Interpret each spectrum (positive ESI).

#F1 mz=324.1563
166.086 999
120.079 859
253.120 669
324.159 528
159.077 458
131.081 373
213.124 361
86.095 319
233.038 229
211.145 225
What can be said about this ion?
Low-mass fragments fit 159.077 C6H11N2O3+, 131.081 C5H11N2O2+. RT 2.1 min.

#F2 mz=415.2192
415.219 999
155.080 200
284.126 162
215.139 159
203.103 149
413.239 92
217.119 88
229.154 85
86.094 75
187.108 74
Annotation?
Ion formula probably C18H31N4O7+. RT 2.1 min.
Peak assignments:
  155.080 C7H11N2O2+
  187.108 C8H15N2O3+
  203.103 C8H15N2O4+
  215.139 C10H19N2O3+
  217.119 C9H17N2O4+
  229.154 C11H21N2O3+
  415.219 C18H31N4O7+ (precursor)

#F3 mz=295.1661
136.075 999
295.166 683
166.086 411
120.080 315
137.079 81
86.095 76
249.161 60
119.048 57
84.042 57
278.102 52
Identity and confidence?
C15H23N2O4+; most likely C15H22N2O4 as [M+H]+. No structure assigned. Likely class: Carboxylic acids and derivatives. A better scan would help confirm this. RT 2.1 min.
Peak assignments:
  119.048 C8H7O+
  120.080 C8H10N+
  136.075 C8H10NO+
  166.086 C9H12NO2+
  295.166 C15H23N2O4+ (precursor)

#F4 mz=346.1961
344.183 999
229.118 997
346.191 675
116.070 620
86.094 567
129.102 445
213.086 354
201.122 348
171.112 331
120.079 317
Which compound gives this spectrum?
Low-mass fragments fit 129.102 C6H13N2O+, 116.070 C5H10NO2+. RT 2.1 min.

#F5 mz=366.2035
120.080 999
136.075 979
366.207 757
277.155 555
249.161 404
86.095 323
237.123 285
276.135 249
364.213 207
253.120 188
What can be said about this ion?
Low-mass fragments fit 120.080 C8H10N+. Often a marker: 120.080 (phenylalanine immonium); isomers are possible. Candidate ion formulas, none certain: C16H33NO6P+ 0.21; C18H28N3O5+ 0.10. RT 2.1 min.

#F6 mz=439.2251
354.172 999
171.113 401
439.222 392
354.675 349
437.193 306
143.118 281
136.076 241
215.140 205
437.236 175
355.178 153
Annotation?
Low-mass fragments fit 143.118 C7H15N2O+, 136.076 C8H10NO+. Often a marker: 136.076 (tyrosine immonium); isomers are possible. RT 2.1 min.

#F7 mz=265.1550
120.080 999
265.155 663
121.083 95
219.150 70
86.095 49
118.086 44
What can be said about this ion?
Ion formula C14H21N2O3+; adduct and structure open. A better scan would help confirm this. RT 2.2 min.

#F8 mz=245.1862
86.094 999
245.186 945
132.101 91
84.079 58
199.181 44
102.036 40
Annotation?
Ion formula C12H25N2O3+; adduct and structure open. A better scan would help confirm this. Much of the strong signal is not assigned to this ion. RT 2.2 min.

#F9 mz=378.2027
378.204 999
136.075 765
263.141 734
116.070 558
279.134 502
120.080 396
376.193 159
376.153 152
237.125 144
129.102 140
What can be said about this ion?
Low-mass fragments fit 129.102 C6H13N2O+. RT 2.2 min.

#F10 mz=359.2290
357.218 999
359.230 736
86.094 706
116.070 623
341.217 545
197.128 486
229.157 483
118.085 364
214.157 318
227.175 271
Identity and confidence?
Ion formula C16H31N4O5+; adduct and structure open. RT 2.2 min.
Peak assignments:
  116.070 C5H10NO2+
  197.128 C10H17N2O2+
  227.175 C12H23N2O2+
  229.157 C14H19N3+•
  341.217 C16H29N4O4+ loss of H2O
  359.230 C16H31N4O5+ (precursor)

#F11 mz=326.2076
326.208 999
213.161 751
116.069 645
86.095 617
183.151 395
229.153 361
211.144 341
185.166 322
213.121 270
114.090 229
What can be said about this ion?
Ion formula C16H28N3O4+; adduct and structure open. A better scan would help confirm this. RT 2.2 min.

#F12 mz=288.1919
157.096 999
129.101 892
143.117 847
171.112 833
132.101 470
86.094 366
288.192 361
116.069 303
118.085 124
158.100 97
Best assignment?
C13H26N3O4+; most likely C13H25N3O4 as [M+H]+. No structure assigned. A better scan would help confirm this. RT 2.2 min.
Peak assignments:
  118.085 C5H12NO2+
  129.101 C6H13N2O+
  143.117 C7H15N2O+
  157.096 C7H13N2O2+
  171.112 C8H15N2O2+
  288.192 C13H26N3O4+ (precursor)
Candidates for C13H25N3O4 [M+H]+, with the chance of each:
  Ile-Gly-Val, CCC(C)C(N)C(=O)NCC(=O)NC(C(=O)O)C(C)C, p=10%
  Gly-Ile-Val, CCC(C)C(NC(=O)CN)C(=O)NC(C(=O)O)C(C)C, p=6%
  Gly-Leu-Val, CC(C)CC(NC(=O)CN)C(=O)NC(C(=O)O)C(C)C, p=4%
  Leu-Gly-Val, CC(C)CC(N)C(=O)NCC(=O)NC(C(=O)O)C(C)C, p=4%
  other, p=76%

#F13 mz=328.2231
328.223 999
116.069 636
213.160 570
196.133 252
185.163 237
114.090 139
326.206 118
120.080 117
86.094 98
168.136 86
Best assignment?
Ion formula probably C16H30N3O4+. A better scan would help confirm this. RT 2.2 min.

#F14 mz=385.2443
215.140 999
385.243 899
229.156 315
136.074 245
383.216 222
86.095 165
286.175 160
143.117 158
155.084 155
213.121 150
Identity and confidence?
Ion formula C18H33N4O5+; adduct and structure open. A better scan would help confirm this. RT 2.2 min.

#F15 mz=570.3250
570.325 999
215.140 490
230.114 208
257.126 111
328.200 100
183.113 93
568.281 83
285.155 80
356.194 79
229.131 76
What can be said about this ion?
Ion formula probably C25H44N7O8+. A better scan would help confirm this. RT 2.3 min.
Peak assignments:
  183.113 C9H15N2O2+
  230.114 C10H12N7+
  328.200 C19H26N3O2+
  356.194 C17H28N2O6+•
  570.325 C25H44N7O8+ (precursor)

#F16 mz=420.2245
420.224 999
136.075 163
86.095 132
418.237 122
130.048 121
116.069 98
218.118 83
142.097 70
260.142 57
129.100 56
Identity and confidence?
C20H30N5O5+; most likely C20H29N5O5 as [M+H]+. No structure assigned. A better scan would help confirm this. RT 2.3 min.
Peak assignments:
  136.075 C8H10NO+
  142.097 C6H12N3O+
  218.118 C13H16NO2+
  420.224 C20H30N5O5+ (precursor)
Candidates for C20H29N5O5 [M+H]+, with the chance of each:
  NC(N)=NCCCCC(=O)NC(Cc1ccc(O)cc1)C(=O)N1CCCC1C(=O)O (in silico), p=16%
  other, p=84%

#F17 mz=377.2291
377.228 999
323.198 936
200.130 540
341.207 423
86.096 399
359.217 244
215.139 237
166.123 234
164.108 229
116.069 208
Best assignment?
C17H33N2O7+; most likely C17H32N2O7 as [M+H]+. No structure assigned. RT 2.3 min.
Peak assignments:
  86.096 C5H12N+
  166.123 C10H16NO+
  200.130 C13H16N2+•
  215.139 C10H19N2O3+
  341.207 C17H29N2O5+ loss of 2 H2O
  359.217 C17H31N2O6+ loss of H2O
  377.228 C17H33N2O7+ (precursor)

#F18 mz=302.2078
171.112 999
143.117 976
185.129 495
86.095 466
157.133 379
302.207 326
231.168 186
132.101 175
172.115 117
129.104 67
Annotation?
C14H28N3O4+; most likely C14H27N3O4 as [M+H]+. No structure assigned. A better scan would help confirm this. RT 2.3 min.
Peak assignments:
  143.117 C7H15N2O+
  157.133 C8H17N2O+
  171.112 C8H15N2O2+
  185.129 C9H17N2O2+
  302.207 C14H28N3O4+ (precursor)

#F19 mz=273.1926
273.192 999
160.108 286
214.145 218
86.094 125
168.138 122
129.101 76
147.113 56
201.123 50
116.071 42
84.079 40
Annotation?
Ion formula C12H25N4O3+; adduct and structure open. A better scan would help confirm this. RT 2.3 min.

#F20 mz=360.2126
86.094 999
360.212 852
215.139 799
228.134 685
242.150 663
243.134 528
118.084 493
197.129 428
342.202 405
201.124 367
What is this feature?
Ion formula C16H30N3O6+; adduct and structure open. A better scan would help confirm this. RT 2.3 min.

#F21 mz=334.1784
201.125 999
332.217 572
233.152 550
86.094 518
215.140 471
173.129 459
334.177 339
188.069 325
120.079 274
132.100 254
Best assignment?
Unknown. RT 2.4 min.

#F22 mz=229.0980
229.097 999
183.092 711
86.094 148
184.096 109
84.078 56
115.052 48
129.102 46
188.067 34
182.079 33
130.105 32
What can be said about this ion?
Tentatively CC1=NC(C(=O)O)Cc2c1[nH]c1ccccc21 (C13H12N2O2, [M+H]+). A better scan would help confirm this. RT 2.4 min.
Peak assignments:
  183.092 C12H11N2+ loss of CH2O2
  229.097 C13H13N2O2+ (precursor)
Candidates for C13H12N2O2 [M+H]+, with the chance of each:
  CC1=NC(C(=O)O)Cc2c1[nH]c1ccccc21, p=54%
  other, p=46%

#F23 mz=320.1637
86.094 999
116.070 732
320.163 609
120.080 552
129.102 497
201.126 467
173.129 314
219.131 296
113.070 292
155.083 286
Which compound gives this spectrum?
Ion formula probably C13H26N3O4S+. A better scan would help confirm this. RT 2.4 min.

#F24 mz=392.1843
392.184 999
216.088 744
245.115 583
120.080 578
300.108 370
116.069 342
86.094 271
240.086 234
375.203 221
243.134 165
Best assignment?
Low-mass fragments fit 120.080 C8H10N+. Often a marker: 120.080 (phenylalanine immonium); isomers are possible. RT 2.4 min.

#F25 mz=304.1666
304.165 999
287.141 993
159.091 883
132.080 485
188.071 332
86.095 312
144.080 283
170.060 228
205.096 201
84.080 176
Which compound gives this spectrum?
Ion formula C16H22N3O3+; adduct and structure open. A better scan would help confirm this. RT 2.4 min.

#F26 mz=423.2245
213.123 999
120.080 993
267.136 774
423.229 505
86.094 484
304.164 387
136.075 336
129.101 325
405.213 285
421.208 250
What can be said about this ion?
Precursor loses H2O to 405.213. Low-mass fragments fit 136.075 C8H10NO+. Often a marker: 136.075 (tyrosine immonium); isomers are possible. RT 2.4 min.

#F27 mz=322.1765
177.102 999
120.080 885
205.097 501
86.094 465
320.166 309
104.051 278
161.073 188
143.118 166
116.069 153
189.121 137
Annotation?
C16H24N3O4+; most likely C16H23N3O4 as [M+H]+. No structure assigned. A better scan would help confirm this. RT 2.5 min.
Peak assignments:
  120.080 C8H10N+
  143.118 C7H15N2O+
  177.102 C10H13N2O+
  205.097 C11H13N2O2+

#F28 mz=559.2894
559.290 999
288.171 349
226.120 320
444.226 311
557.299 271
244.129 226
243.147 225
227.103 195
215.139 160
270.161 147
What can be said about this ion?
No annotation. RT 2.5 min.

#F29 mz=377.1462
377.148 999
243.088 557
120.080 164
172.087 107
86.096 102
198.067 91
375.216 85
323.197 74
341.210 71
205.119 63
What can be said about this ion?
Low-mass fragments fit 172.087 C10H10N3+, 120.080 C8H10N+. Often a marker: 120.080 (phenylalanine immonium); isomers are possible. Candidate ion formulas, none certain: C17H21N4O6+ 0.30. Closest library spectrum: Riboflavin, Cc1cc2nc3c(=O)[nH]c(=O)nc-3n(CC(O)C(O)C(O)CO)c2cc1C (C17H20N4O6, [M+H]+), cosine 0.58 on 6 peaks; too weak to name it. RT 2.5 min.

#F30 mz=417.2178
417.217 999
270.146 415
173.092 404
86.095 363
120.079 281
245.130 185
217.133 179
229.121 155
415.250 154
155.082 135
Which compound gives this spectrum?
Low-mass fragments fit 173.092 C7H13N2O3+. RT 2.5 min.

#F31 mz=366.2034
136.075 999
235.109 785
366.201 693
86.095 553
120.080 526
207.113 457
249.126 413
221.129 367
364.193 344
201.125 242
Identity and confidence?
Ion formula probably C18H28N3O5+. RT 2.5 min.
Peak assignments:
  136.075 C8H10NO+
  201.125 C12H15N3+•
  207.113 C11H15N2O2+
  221.129 C12H17N2O2+
  235.109 C15H13N3+•
  249.126 C16H15N3+•
  366.201 C18H28N3O5+ (precursor)
Candidates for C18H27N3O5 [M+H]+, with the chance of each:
  Ala-Tyr-Ile, CCC(C)C(NC(=O)C(Cc1ccc(O)cc1)NC(=O)C(C)N)C(=O)O, p=10%
  Tyr-Ala-Ile, CCC(C)C(NC(=O)C(C)NC(=O)C(N)Cc1ccc(O)cc1)C(=O)O, p=8%
  Tyr-Ala-Leu, CC(C)CC(NC(=O)C(C)NC(=O)C(N)Cc1ccc(O)cc1)C(=O)O, p=5%
  Ala-Tyr-Leu, CC(C)CC(NC(=O)C(Cc1ccc(O)cc1)NC(=O)C(C)N)C(=O)O, p=4%
  other, p=73%

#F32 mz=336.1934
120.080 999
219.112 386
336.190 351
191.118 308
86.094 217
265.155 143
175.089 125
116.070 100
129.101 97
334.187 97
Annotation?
Ion formula probably C17H26N3O4+. RT 2.5 min.
Peak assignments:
  116.070 C5H10NO2+
  120.080 C8H10N+
  129.101 C6H13N2O+
  191.118 C11H15N2O+
  219.112 C12H15N2O2+
  265.155 C14H21N2O3+ loss of C3H5NO
  336.190 C17H26N3O4+ (precursor)
Candidates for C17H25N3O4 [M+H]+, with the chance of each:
  Phe-Ala-Val, CC(NC(=O)C(N)Cc1ccccc1)C(=O)NC(C(=O)O)C(C)C, p=19%
  Ala-Phe-Val, CC(N)C(=O)NC(Cc1ccccc1)C(=O)NC(C(=O)O)C(C)C, p=7%
  other, p=74%

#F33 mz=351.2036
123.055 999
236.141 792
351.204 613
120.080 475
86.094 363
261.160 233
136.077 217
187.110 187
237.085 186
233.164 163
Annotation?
C17H27N4O4+; most likely C17H26N4O4 as [M+H]+. No structure assigned. A better scan would help confirm this. RT 2.5 min.
Peak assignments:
  120.080 C8H10N+
  123.055 C6H7N2O+
  187.110 C11H13N3+•
  233.164 C14H21N2O+
  236.141 C14H20O3+•
  261.160 C15H21N2O2+ loss of C2H6N2O2
  351.204 C17H27N4O4+ (precursor)

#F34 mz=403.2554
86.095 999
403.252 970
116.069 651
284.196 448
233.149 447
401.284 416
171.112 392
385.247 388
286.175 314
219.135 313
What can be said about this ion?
Ion formula probably C18H35N4O6+. RT 2.5 min.

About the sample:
Source: Mus musculus
Instrument: maXis
Preparation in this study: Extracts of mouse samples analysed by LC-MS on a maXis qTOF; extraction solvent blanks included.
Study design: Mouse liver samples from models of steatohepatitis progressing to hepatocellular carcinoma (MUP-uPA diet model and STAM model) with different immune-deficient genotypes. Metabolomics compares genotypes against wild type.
Genotype: Iga knockout
Model: MUP-uPA
Title: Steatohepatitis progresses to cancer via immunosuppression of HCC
